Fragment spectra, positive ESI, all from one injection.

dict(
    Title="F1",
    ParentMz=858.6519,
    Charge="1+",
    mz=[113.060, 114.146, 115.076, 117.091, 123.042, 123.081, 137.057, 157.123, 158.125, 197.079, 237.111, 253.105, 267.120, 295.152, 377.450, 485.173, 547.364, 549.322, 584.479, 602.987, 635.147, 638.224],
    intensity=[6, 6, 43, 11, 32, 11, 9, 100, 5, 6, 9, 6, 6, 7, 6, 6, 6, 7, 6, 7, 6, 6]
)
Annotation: By mass alone: 157.123 C9H17O2+, 123.081 C8H11O+, 117.091 C6H13O2+, 115.076 C6H11O2+, 113.060 C6H9O2+. No formula scored well. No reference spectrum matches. Eluted at 8.1 min.

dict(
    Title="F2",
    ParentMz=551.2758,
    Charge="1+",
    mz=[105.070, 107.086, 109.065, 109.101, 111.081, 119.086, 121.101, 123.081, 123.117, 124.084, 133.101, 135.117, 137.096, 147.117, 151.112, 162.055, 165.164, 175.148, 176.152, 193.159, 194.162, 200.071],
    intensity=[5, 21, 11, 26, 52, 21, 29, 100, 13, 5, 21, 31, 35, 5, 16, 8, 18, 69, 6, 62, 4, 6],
    annotation=["C8H9+", "C8H11+", "C7H9O+", "C8H13+", "C7H11O+", "C9H11+", "C9H13+", "C8H11O+", "C9H15+", "", "C10H13+", "C10H15+", "C9H13O+", "C11H15+", "C10H15O+", "C9H8NO2+", "C12H21+", "C13H19+", "", "C13H21O+", "", "C12H10NO2+"]
)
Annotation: [M+H]+ of C31H38N2O7; best candidate, uncertain: Manumycin A, CCCCC(C)C=C(C)C=C(C)C(=O)NC1=CC(O)(C=CC=CC=CC(=O)NC2=C(O)CCC2=O)C2OC2C1=O. Likely class: Organooxygen compounds. Eluted at 7.7 min.
Chance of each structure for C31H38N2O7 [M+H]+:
  0.65 Manumycin A, CCCCC(C)C=C(C)C=C(C)C(=O)NC1=CC(O)(C=CC=CC=CC(=O)NC2=C(O)CCC2=O)C2OC2C1=O
  0.35 other

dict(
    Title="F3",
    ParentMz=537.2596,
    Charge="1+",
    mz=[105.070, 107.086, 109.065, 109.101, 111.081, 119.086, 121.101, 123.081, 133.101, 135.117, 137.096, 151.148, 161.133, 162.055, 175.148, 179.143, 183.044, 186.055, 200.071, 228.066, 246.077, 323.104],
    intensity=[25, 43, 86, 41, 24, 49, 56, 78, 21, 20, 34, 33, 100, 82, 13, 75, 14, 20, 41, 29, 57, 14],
    annotation=["C8H9+", "C8H11+", "C7H9O+", "C8H13+", "C7H11O+", "C9H11+", "C9H13+", "C8H11O+", "C10H13+", "C10H15+", "C9H13O+", "C11H19+", "C12H17+", "C9H8NO2+", "C13H19+", "C12H19O+", "C12H7O2+", "C11H8NO2+", "C12H10NO2+", "C13H10NO3+", "C13H12NO4+", "C18H15N2O4+"]
)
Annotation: C30H37N2O7+; most likely C30H36N2O7 as [M+H]+. No structure assigned. Eluted at 7.5 min.
Chance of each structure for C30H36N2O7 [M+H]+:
  0.38 Manumycin C, CCCCC(C)C=C(C)C=CC(=O)NC1=CC(O)(C=CC=CC=CC(=O)NC2=C(O)CCC2=O)C2OC2C1=O
  0.62 other

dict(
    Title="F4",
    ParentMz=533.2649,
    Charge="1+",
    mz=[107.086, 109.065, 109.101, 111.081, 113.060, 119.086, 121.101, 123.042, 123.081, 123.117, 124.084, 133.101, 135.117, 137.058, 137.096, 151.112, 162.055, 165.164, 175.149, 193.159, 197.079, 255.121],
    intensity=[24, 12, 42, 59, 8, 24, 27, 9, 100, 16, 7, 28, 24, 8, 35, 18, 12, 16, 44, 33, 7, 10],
    annotation=["C8H11+", "C7H9O+", "C8H13+", "C7H11O+", "C6H9O2+", "C9H11+", "C9H13+", "", "C8H11O+", "C9H15+", "", "C10H13+", "C10H15+", "", "C9H13O+", "C10H15O+", "C9H8NO2+", "C12H21+", "C13H19+", "C13H21O+", "", ""]
)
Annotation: Tentative composition C31H37N2O6+. Another ion of the same compound would help confirm this. Eluted at 7.7 min.

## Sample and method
Sample origin: Streptomyces sp.
Acquired on: Q Exactive
Extract: methanol
Time: 14 days
Material: culture extract
Method: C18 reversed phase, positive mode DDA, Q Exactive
Medium: ISP-2 agar
Project: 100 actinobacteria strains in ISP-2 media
